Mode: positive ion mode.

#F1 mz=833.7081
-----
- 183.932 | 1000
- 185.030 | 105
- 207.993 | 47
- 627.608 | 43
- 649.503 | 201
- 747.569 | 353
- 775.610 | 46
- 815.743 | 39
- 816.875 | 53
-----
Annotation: Ion formula probably C47H98N2O7P+. This scan alone may not settle the call. tR 61.3 min.

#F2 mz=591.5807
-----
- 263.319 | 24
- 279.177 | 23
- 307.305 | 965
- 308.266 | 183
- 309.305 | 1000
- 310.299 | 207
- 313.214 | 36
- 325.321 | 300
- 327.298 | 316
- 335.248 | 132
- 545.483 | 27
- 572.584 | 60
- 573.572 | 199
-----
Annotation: Ion formula probably C38H75N2O2+. This scan alone may not settle the call. tR 60.6 min.

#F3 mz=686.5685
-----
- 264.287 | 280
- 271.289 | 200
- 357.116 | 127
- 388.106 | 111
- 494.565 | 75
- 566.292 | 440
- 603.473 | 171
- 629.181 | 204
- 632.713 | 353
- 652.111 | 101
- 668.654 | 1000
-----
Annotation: Ion formula C43H76NO5+; adduct and structure open. This scan alone may not settle the call. tR 60.7 min.

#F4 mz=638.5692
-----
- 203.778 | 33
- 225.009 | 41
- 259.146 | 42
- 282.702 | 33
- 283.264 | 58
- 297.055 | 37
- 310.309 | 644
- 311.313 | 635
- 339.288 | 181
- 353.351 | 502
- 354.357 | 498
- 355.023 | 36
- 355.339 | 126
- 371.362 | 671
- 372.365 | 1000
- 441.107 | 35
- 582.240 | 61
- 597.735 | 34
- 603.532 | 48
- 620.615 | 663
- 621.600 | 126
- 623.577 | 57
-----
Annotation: Ion formula probably C39H76NO5+. tR 61.2 min.

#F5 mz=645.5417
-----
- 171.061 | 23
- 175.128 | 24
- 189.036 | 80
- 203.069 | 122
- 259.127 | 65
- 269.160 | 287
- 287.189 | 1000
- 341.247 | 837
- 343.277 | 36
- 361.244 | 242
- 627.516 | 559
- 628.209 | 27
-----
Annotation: Ion formula probably C41H73O5+. This scan alone may not settle the call. Some main peaks are unassigned, so the spectrum may be mixed. tR 61.3 min.

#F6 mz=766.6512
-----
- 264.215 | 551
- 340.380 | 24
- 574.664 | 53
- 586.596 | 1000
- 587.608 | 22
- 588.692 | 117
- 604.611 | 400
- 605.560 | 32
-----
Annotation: Ion formula C46H88NO7+; adduct and structure open. This scan alone may not settle the call. tR 60.9 min.

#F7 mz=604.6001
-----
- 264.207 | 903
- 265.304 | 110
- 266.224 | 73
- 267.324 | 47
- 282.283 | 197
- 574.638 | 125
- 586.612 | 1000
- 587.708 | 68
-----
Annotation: Ion formula C40H78NO2+; adduct and structure open. This scan alone may not settle the call. Some main peaks are unassigned, so the spectrum may be mixed. tR 61.0 min.

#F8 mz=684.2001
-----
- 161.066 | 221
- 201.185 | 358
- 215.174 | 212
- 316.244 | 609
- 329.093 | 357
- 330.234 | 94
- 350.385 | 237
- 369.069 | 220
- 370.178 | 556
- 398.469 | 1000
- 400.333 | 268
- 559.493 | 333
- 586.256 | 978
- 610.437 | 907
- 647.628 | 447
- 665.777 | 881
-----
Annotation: Likely siloxane background ion. This scan alone may not settle the call. Estimated probability 0.93. tR 61.1 min.

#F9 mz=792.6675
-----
- 252.268 | 124 "C17H34N+"
- 253.272 | 71
- 264.268 | 1000 "C18H34N+"
- 265.271 | 619
- 282.279 | 124 "C18H36NO+"
- 283.282 | 75
- 601.611 | 21
- 613.611 | 43 "C39H81O4+"
- 615.626 | 56
- 631.621 | 48
-----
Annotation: Tentatively the lipid HexCer 42:2;O2 (C48H91NO8, [M+H-H2O]+). Estimated probability 0.70. tR 60.8 min.

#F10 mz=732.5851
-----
- 95.085 | 29
- 97.101 | 25
- 109.101 | 25
- 121.101 | 31
- 125.000 | 37
- 135.116 | 27
- 184.073 | 1000 "C5H15NO4P+"
- 185.077 | 63
- 294.315 | 22
- 295.318 | 27
- 308.294 | 27
- 339.289 | 145 "C21H39O3+"
- 340.292 | 224
- 341.295 | 128
- 368.323 | 26
- 392.291 | 21
- 393.294 | 35
- 591.570 | 68 "C39H75O3+"
-----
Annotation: Ion formula probably C41H83NO7P+. Class: Glycerophospholipids. Estimated probability 0.81. tR 60.7 min.

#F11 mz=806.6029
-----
- 183.916 | 214
- 294.283 | 55
- 361.367 | 36
- 387.256 | 106 "C27H33NO+•"
- 392.338 | 1000
- 393.424 | 23
- 415.271 | 515
- 420.288 | 303
- 446.398 | 155 "C29H52NO2+"
- 665.622 | 174 "C46H81O2+"
- 708.587 | 20
- 747.221 | 70
- 762.625 | 76
- 763.555 | 321
- 788.594 | 503 "C47H83NO6P+ (loss of H2O)"
-----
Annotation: Ion formula probably C47H85NO7P+. Class: Glycerophospholipids. This scan alone may not settle the call. Estimated probability 0.86. tR 60.6 min.

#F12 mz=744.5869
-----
- 339.344 | 126
- 353.308 | 235 "C25H39N+•"
- 355.297 | 45 "C25H39O+"
- 364.256 | 185
- 367.300 | 292 "C26H39O+"
- 376.236 | 39
- 378.269 | 1000
- 381.314 | 64
- 390.260 | 249
- 392.258 | 983
- 392.959 | 33
- 406.297 | 583
- 603.597 | 170
- 726.613 | 439
-----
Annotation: Likely the lipid PE 37:0 (C42H84NO8P, [M+H-H2O]+). Estimated probability 0.71. tR 61.2 min.

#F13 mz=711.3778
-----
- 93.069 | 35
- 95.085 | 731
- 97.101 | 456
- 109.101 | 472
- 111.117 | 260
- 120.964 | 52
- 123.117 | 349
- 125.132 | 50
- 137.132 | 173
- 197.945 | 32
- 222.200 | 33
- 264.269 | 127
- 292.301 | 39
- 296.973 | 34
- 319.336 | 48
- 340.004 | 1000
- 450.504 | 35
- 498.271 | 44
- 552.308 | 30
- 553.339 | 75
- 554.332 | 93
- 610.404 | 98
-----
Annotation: By mass alone: 137.132 C10H17+, 125.132 C9H17+, 123.117 C9H15+, 111.117 C8H15+, 109.101 C8H13+, 97.101 C7H13+, 95.085 C7H11+. tR 60.5 min.

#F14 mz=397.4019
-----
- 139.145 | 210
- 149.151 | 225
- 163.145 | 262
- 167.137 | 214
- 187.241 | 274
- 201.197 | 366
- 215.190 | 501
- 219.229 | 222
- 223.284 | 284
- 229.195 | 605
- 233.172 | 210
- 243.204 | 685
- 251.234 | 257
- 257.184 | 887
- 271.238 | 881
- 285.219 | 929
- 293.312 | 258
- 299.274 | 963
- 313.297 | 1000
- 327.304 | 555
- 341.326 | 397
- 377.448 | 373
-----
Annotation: Ion formula probably C26H53O2+. Some main peaks are unassigned, so the spectrum may be mixed. tR 61.0 min.

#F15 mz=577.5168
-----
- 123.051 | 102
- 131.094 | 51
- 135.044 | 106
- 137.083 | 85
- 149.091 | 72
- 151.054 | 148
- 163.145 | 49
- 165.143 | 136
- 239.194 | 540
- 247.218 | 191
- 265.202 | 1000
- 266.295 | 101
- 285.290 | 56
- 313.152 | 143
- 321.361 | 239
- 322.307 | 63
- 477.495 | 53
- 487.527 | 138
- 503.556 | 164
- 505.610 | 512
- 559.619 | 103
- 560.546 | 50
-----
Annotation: Ion formula C37H69O4+; adduct and structure open. This scan alone may not settle the call. tR 60.9 min.

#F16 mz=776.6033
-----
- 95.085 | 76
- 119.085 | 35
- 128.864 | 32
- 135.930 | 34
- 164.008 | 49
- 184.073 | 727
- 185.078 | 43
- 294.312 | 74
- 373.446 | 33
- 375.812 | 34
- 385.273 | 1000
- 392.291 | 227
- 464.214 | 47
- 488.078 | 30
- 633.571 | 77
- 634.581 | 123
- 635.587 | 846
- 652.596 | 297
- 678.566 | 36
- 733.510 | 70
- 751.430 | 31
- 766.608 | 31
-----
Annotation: Mass differences fit C2H8NO4P to 635.587. By mass alone: 95.085 C7H11+. tR 60.6 min.

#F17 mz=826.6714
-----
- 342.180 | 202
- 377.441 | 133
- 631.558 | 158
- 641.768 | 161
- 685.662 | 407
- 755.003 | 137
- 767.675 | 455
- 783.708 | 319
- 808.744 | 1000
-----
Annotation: Ion formula probably C48H92NO9+. This scan alone may not settle the call. tR 61.0 min.

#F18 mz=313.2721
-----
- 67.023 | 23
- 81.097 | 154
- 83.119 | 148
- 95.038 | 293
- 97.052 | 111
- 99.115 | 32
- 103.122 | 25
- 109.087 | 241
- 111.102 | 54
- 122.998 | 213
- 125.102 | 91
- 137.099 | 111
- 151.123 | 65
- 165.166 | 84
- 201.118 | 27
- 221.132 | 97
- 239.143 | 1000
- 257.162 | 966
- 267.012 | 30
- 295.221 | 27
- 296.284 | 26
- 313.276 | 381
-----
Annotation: Ion formula probably C19H37O3+. This scan alone may not settle the call. Some main peaks are unassigned, so the spectrum may be mixed. tR 60.6 min.

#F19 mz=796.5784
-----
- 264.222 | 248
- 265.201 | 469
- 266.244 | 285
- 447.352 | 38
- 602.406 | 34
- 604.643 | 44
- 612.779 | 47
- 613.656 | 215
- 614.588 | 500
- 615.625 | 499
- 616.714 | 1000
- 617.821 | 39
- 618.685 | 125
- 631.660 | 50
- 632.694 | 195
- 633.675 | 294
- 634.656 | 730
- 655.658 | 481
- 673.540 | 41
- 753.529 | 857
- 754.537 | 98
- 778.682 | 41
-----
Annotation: Ion formula probably C43H84NNaO8P+. tR 60.8 min.

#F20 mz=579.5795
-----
- 95.085 | 72 "C7H11+"
- 97.101 | 31
- 109.101 | 47 "C8H13+"
- 282.278 | 20
- 295.311 | 180 "C19H39N2+"
- 296.294 | 989 "C19H38NO+"
- 309.326 | 169 "C20H41N2+"
- 310.310 | 1000 "C20H40NO+"
- 313.321 | 122 "C19H41N2O+"
- 327.336 | 117 "C20H43N2O+"
-----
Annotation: [M+H]+ of C37H74N2O2; probably N-[2-(heptadecanoylamino)ethyl]octadecanamide, CCCCCCCCCCCCCCCCCC(=O)NCCNC(=O)CCCCCCCCCCCCCCCC or a near isomer. Class: Fatty Acyls. Estimated probability 0.74. tR 60.9 min.
Possible structures for C37H74N2O2 [M+H]+ (probability): N-[2-(heptadecanoylamino)ethyl]octadecanamide, CCCCCCCCCCCCCCCCCC(=O)NCCNC(=O)CCCCCCCCCCCCCCCC 74%; none of these 26%

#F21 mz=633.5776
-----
- 93.070 | 38 "C7H9+"
- 95.085 | 474 "C7H11+"
- 97.101 | 306 "C7H13+"
- 107.086 | 41 "C8H11+"
- 109.101 | 354 "C8H13+"
- 111.117 | 165 "C8H15+"
- 121.101 | 126 "C9H13+"
- 123.117 | 213 "C9H15+"
- 125.132 | 36 "C9H17+"
- 135.117 | 129 "C10H15+"
- 137.132 | 92 "C10H17+"
- 149.132 | 85 "C11H17+"
- 151.148 | 43 "C11H19+"
- 163.148 | 40 "C12H19+"
- 165.163 | 22 "C12H21+"
- 179.179 | 25 "C13H23+"
- 193.195 | 22 "C14H25+"
- 249.257 | 29 "C18H33+"
- 267.268 | 82 "C18H35O+"
- 275.273 | 73 "C20H35+"
- 293.283 | 203 "C20H37O+"
- 633.582 | 1000 "C41H77O4+ precursor"
-----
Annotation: Ion formula probably C41H77O4+. Estimated probability 0.81. tR 60.7 min.

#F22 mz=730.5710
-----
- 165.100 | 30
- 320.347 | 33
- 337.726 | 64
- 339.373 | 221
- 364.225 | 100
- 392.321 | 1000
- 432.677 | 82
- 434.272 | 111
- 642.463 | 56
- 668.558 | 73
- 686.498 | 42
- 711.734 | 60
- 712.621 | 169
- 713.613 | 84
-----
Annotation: Ion formula probably C41H81NO7P+. Estimated probability 0.74. tR 60.5 min.

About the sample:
Organism: Mus musculus
Acquired on: LTQ Orbitrap Velos
Preparation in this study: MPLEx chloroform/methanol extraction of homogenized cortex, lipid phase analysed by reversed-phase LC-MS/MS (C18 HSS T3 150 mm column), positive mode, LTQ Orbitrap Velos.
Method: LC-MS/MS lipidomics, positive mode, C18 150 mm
Strain: C57BL/6J
Time: 1 days
Extract: MPLEx chloroform/methanol, lipid phase
Treatment: mock (PBS)
Material: brain cortex
Dataset: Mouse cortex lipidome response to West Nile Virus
